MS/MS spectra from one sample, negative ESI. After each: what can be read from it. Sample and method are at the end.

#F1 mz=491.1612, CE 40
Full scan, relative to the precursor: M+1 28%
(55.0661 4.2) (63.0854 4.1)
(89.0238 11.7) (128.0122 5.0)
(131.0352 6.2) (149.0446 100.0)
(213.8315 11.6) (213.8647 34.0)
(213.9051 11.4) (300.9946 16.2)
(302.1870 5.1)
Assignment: Ion formula probably C17H31O16-. This scan alone may not settle the call. Retention 1.6 min.
Assigned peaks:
  89.0238 C3H5O3-
  149.0446 C5H9O5-

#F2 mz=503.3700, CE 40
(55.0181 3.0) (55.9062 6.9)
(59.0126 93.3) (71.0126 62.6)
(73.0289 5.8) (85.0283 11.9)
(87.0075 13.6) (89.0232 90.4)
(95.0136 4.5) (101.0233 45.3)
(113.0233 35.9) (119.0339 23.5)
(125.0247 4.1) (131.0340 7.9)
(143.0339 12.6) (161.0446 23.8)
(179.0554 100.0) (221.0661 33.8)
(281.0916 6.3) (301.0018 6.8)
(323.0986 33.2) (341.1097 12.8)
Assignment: Not annotated. The spectrum may be mixed. Retention 1.6 min.

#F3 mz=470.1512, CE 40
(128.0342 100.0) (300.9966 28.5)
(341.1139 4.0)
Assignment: Ion formula probably C17H28NO14-. This scan alone may not settle the call. Retention 1.6 min.
Assigned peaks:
  128.0342 C5H6NO3-
Chance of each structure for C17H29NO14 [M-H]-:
  11% NC(CCC(=O)OCC1OC(OC2C(CO)OC(O)C(O)C2O)C(O)C(O)C1O)C(=O)O
  7% NC(CCC(=O)OCC1OC(OC2(CO)OC(CO)C(O)C2O)C(O)C(O)C1O)C(=O)O
  3% NC(CCC(=O)OC1C(OC2C(CO)OC(O)C(O)C2O)OC(CO)C(O)C1O)C(=O)O
  3% NC(CCC(=O)OCC1(OC2OC(CO)C(O)C(O)C2O)OC(CO)C(O)C1O)C(=O)O
  76% not listed

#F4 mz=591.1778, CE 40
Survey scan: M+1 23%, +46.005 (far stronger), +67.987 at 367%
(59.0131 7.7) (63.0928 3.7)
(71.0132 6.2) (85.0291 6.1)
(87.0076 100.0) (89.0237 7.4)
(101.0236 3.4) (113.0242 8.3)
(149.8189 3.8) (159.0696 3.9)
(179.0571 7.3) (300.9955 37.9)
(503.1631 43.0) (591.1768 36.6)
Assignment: Ion formula probably C21H35O19-. Retention 1.6 min.
Assigned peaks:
  59.0131 C2H3O2-
  71.0132 C3H3O2-
  85.0291 C4H5O2-
  87.0076 C3H3O3-
  89.0237 C3H5O3-
  113.0242 C5H5O3-
  591.1768 precursor

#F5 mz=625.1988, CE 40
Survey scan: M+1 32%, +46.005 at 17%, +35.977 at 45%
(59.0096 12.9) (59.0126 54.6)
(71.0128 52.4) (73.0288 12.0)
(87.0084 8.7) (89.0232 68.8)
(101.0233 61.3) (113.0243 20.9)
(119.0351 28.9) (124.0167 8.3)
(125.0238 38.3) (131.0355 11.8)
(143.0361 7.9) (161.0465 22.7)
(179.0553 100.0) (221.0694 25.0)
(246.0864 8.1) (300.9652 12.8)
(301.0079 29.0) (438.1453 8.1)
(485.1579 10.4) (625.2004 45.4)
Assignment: [M-H]- of C25H38O18; a weak lead is COc1ccc(OC2OC(COC3OC(COC4OC(CO)C(O)C(O)C4O)C(O)C(O)C3O)C(O)C(O)C2O)cc1O or something close to it. Retention 1.6 min.
Assigned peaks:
  59.0126 C2H3O2-
  71.0128 C3H3O2-
  73.0288 C3H5O2-
  87.0084 C3H3O3-
  89.0232 C3H5O3-
  101.0233 C4H5O3-
  113.0243 C5H5O3-
  119.0351 C4H7O4-
  125.0238 C6H5O3-
  179.0553 C6H11O6-
  625.2004 precursor

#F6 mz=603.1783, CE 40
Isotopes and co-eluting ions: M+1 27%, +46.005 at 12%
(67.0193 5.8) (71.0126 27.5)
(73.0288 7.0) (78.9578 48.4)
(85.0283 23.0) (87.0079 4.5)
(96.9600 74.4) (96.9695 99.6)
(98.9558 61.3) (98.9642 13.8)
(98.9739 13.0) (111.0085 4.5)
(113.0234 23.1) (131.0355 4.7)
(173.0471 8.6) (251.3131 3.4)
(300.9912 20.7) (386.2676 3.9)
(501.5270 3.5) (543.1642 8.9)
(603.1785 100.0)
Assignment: Unknown. Retention 1.6 min.

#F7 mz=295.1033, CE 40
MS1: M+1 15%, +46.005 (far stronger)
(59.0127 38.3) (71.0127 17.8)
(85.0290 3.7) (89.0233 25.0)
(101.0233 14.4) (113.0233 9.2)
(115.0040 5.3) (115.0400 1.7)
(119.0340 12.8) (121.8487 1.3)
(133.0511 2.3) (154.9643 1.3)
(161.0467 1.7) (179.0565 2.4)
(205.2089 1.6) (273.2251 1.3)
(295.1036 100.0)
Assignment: No annotation. Retention 1.6 min.

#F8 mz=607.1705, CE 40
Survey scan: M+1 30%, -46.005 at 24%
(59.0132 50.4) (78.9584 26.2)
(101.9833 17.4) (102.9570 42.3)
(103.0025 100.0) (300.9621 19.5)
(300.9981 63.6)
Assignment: No annotation. Retention 1.6 min.

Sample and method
Organism: Triticum aestivum
Mass spectrometer: Thermo Q Exactive HF-X Orbitrap
Method: negative polarity, C18
Extract: 80% methanol
Strain: Zhoumai 22
Material: grain
Sample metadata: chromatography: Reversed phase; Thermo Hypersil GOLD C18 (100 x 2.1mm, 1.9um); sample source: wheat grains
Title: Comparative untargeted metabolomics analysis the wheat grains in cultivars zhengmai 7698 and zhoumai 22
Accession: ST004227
